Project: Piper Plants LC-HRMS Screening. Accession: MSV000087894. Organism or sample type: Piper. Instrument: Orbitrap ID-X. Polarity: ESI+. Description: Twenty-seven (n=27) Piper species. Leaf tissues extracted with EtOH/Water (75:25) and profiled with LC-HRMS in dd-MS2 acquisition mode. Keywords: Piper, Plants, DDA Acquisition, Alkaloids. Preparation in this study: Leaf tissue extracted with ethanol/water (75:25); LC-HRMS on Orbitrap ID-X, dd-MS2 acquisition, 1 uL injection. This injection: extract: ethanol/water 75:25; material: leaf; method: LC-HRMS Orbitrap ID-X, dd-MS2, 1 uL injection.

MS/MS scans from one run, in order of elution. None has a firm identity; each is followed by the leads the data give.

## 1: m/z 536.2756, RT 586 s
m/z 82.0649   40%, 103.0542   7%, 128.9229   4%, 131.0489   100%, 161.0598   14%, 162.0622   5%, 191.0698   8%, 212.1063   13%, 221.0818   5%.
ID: Small ions: 103.0542 C8H7+, 82.0649 C5H8N+.

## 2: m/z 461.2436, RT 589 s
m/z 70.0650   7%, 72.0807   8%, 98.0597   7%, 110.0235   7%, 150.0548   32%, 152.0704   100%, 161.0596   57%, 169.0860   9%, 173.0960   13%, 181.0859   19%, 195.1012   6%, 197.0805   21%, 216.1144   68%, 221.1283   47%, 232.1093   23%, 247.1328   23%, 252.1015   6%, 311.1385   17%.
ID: Tentative composition C28H33N2O4+.
Peaks: m/z 311.1385 C18H19N2O3+ loss of C10H14O | m/z 252.1015 C16H14NO2+ | m/z 247.1328 C15H19O3+ | m/z 232.1093 C14H16O3+• | m/z 221.1283 C12H17N2O2+ | m/z 216.1144 C14H16O2+• | m/z 197.0805 C10H13O4+ | m/z 195.1012 C11H15O3+ | m/z 181.0859 C10H13O3+ | m/z 173.0960 C12H13O+ | m/z 169.0860 C9H13O3+ | m/z 161.0596 C10H9O2+ | m/z 152.0704 C8H10NO2+ | m/z 150.0548 C8H8NO2+ | m/z 110.0235 C5H4NO2+ | m/z 98.0597 C5H8NO+ | m/z 72.0807 C4H10N+ | m/z 70.0650 C4H8N+

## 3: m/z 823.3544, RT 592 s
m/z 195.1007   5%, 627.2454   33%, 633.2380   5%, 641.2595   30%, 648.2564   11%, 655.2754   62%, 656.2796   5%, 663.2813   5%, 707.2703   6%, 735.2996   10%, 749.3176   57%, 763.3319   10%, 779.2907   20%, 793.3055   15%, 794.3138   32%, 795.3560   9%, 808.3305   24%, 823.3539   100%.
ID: Neutral losses: CO to 795.3560, C2H4O2 to 763.3319.

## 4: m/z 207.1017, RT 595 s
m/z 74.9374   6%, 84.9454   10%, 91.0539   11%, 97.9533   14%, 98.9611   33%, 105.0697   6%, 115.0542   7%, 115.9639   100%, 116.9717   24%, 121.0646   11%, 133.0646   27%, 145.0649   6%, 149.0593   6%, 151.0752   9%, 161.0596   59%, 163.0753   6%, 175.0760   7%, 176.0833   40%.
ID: Ion formula C12H15O3+; adduct and structure open. This scan alone may not settle the call. Much of the strong signal is not assigned to this ion.

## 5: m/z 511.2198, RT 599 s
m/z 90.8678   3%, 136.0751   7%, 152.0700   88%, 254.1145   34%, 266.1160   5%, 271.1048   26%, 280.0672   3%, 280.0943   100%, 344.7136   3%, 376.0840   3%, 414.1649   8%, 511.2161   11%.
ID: Small ions: 152.0700 C8H10NO2+, 136.0751 C8H10NO+.

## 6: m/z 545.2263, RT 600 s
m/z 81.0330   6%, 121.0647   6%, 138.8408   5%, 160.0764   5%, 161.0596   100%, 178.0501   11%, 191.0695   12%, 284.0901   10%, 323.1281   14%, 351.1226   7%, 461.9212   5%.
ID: Small ions: 121.0647 C8H9O+, 81.0330 C5H5O+.

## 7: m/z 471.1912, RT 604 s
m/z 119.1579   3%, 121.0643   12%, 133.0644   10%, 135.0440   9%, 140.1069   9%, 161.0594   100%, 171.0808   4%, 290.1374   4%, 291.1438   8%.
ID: Tentative composition C28H27N2O5+.
Peaks: m/z 290.1374 C16H20NO4+ loss of C12H7NO | m/z 161.0594 C10H9O2+ | m/z 140.1069 C8H14NO+ | m/z 135.0440 C8H7O2+ | m/z 133.0644 C9H9O+ | m/z 121.0643 C8H9O+

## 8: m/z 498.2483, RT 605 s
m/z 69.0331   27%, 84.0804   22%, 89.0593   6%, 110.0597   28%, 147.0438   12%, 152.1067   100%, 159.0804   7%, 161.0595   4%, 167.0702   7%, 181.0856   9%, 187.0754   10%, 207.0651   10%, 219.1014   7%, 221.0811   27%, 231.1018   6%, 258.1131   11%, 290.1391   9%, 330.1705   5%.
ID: Ranked ion formulas (unconfirmed): C28H36NO7+, score 0.85. If C28H36NO7+: main product ions: 330.1705 C19H24NO4+, 290.1391 C16H20NO4+, 231.1018 C14H15O3+, 221.0811 C12H13O4+, 219.1014 C13H15O3+, 207.0651 C11H11O4+, 187.0754 C12H11O2+, 181.0856 C10H13O3+, 167.0702 C9H11O3+, 161.0595 C10H9O2+, 159.0804 C11H11O+, 152.1067 C9H14NO+, 147.0438 C9H7O2+, 110.0597 C6H8NO+, 84.0804 C5H10N+, 69.0331 C4H5O+.

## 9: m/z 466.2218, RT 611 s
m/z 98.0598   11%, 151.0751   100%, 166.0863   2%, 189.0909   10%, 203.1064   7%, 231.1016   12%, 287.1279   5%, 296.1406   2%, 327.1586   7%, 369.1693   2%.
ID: Tentative composition C27H32NO6+.
Peaks: m/z 327.1586 C20H23O4+ loss of C7H9NO2 | m/z 287.1279 C17H19O4+ loss of C10H13NO2 | m/z 231.1016 C14H15O3+ | m/z 203.1064 C13H15O2+ | m/z 189.0909 C12H13O2+ | m/z 151.0751 C9H11O2+ | m/z 98.0598 C5H8NO+

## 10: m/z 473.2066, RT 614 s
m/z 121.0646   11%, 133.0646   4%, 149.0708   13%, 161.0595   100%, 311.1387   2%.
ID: Tentative composition C28H29N2O5+.
Peaks: m/z 161.0595 C10H9O2+ | m/z 149.0708 C8H9N2O+ | m/z 121.0646 C8H9O+

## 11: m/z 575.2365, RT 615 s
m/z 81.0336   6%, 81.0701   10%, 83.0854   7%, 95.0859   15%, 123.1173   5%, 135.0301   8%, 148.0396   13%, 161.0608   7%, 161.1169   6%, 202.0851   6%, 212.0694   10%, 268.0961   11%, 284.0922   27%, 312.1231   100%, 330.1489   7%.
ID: Small ions: 161.1169 C8H17O3+, 135.0301 C5H3N4O+, 95.0859 C7H11+, 83.0854 C6H11+, 81.0701 C6H9+, 81.0336 C5H5O+.

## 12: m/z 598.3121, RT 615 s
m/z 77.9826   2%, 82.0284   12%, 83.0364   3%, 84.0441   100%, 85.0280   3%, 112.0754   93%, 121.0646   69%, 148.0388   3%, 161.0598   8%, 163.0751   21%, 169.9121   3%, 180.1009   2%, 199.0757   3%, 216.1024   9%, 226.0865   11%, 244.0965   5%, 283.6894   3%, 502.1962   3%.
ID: Small ions: 121.0646 C8H9O+, 112.0754 C6H10NO+, 84.0441 C4H6NO+, 82.0284 C4H4NO+. Ranked ion formulas (unconfirmed): C32H44N3O8+, score 0.40.

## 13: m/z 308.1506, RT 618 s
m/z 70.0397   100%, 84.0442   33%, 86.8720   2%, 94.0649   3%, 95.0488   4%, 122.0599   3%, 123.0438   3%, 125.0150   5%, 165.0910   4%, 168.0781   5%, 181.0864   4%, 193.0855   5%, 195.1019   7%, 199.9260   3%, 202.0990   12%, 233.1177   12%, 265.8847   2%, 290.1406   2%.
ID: Neutral losses: C2H5NO2 to 233.1177. Small ions: 84.0442 C4H6NO+, 70.0397 C2H4N3+.

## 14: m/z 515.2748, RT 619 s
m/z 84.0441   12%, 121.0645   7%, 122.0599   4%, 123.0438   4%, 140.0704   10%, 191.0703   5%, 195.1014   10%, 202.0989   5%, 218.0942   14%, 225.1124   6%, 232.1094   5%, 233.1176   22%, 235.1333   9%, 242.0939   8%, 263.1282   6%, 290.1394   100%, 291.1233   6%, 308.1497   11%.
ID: Small ions: 140.0704 C7H10NO2+, 121.0645 C8H9O+, 84.0441 C4H6NO+.

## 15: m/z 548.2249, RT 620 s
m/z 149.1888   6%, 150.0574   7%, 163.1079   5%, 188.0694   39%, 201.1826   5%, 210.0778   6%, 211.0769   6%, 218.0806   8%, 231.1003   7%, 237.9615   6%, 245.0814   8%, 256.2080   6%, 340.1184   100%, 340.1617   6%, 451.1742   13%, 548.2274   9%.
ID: Tentative composition C29H35NNaO8+. This scan alone may not settle the call.
Peaks: m/z 548.2274 C29H35NNaO8+ (precursor) | m/z 451.1742 C26H27O7+ loss of C3H8NNaO | m/z 340.1184 C19H18NO5+ | m/z 231.1003 C14H15O3+ | m/z 218.0806 C12H12NO3+ | m/z 188.0694 C11H10NO2+

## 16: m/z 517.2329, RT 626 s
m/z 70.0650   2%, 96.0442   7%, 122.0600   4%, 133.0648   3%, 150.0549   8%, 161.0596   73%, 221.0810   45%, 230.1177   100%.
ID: Small ions: 96.0442 C5H6NO+. Ranked ion formulas (unconfirmed): C30H33N2O6+, score 0.50.

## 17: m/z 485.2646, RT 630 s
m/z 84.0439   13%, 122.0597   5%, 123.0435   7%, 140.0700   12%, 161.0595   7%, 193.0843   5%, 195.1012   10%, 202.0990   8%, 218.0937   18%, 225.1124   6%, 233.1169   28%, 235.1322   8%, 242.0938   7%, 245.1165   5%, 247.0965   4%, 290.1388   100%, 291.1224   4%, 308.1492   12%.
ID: Tentative composition C27H37N2O6+.
Peaks: m/z 308.1492 C16H22NO5+ loss of C11H15NO | m/z 291.1224 C16H19O5+ loss of C11H18N2O | m/z 290.1388 C16H20NO4+ loss of C11H17NO2 | m/z 247.0965 C14H15O4+ | m/z 245.1165 C15H17O3+ | m/z 235.1322 C14H19O3+ | m/z 233.1169 C14H17O3+ | m/z 225.1124 C12H17O4+ | m/z 218.0937 C13H14O3+• | m/z 195.1012 C11H15O3+ | m/z 161.0595 C10H9O2+ | m/z 140.0700 C7H10NO2+ | m/z 123.0435 C7H7O2+ | m/z 122.0597 C7H8NO+ | m/z 84.0439 C4H6NO+

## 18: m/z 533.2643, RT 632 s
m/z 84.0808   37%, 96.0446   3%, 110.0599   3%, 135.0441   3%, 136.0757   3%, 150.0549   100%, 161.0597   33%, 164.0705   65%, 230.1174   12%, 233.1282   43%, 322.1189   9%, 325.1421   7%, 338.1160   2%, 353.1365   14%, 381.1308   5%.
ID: Ranked ion formulas (unconfirmed): C31H37N2O6+, score 0.60. If C31H37N2O6+: main product ions: 353.1365 C21H21O5+, 325.1421 C20H21O4+, 233.1282 C13H17N2O2+, 230.1174 C14H16NO2+, 164.0705 C9H10NO2+, 161.0597 C10H9O2+, 150.0549 C8H8NO2+, 84.0808 C5H10N+.

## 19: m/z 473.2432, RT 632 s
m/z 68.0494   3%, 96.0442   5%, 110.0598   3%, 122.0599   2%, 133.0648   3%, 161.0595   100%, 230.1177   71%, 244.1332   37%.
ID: Ranked ion formulas (unconfirmed): C29H33N2O4+, score 0.66. If right, neutral C29H32N2O4, [M+H]+. If C29H33N2O4+: fragments: 244.1332 C15H18NO2+, 230.1177 C14H16NO2+, 161.0595 C10H9O2+, 96.0442 C5H6NO+.

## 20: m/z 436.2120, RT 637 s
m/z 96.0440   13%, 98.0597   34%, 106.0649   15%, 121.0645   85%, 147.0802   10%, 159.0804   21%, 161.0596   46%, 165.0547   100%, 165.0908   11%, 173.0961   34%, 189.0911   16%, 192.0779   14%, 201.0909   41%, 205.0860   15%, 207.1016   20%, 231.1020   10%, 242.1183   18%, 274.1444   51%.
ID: Tentative composition C26H30NO5+.
Peaks: m/z 231.1020 C14H15O3+ | m/z 207.1016 C12H15O3+ | m/z 205.0860 C12H13O3+ | m/z 201.0909 C13H13O2+ | m/z 192.0779 C11H12O3+• | m/z 189.0911 C12H13O2+ | m/z 173.0961 C12H13O+ | m/z 165.0908 C10H13O2+ | m/z 165.0547 C9H9O3+ | m/z 161.0596 C10H9O2+ | m/z 159.0804 C11H11O+ | m/z 147.0802 C10H11O+ | m/z 121.0645 C8H9O+ | m/z 106.0649 C7H8N+ | m/z 98.0597 C5H8NO+ | m/z 96.0440 C5H6NO+

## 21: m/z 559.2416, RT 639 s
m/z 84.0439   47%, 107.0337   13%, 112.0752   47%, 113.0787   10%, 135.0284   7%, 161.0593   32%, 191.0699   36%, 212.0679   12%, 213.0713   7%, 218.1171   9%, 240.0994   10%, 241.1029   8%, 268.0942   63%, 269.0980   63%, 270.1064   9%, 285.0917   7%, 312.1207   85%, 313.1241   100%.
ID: Small ions: 112.0752 C6H10NO+, 107.0337 C3H7O4+, 84.0439 C4H6NO+.

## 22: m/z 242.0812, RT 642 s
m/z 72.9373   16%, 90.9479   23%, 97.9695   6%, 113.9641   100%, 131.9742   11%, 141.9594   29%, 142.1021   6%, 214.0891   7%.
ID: Probably not a sample metabolite as such: iron adduct ion, FeC8H21NO2Na+.

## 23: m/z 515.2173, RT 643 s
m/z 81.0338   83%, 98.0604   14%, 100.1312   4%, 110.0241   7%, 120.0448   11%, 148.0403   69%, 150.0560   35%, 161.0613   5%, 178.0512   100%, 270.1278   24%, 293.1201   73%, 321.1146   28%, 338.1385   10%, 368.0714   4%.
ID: Small ions: 98.0604 C5H8NO+, 81.0338 C5H5O+.

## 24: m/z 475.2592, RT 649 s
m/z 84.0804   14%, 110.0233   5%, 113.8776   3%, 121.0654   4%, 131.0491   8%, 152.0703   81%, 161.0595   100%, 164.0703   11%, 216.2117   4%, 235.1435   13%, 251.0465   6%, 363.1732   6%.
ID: Small ions: 152.0703 C8H10NO2+, 110.0233 C5H4NO2+, 84.0804 C5H10N+.

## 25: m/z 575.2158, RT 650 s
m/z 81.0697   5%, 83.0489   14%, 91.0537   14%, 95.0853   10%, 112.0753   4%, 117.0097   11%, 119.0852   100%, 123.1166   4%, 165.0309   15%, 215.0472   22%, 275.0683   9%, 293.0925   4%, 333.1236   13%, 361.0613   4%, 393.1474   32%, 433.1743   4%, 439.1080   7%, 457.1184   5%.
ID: Small ions: 119.0852 C9H11+, 95.0853 C7H11+, 91.0537 C7H7+, 83.0489 C5H7O+, 81.0697 C6H9+.
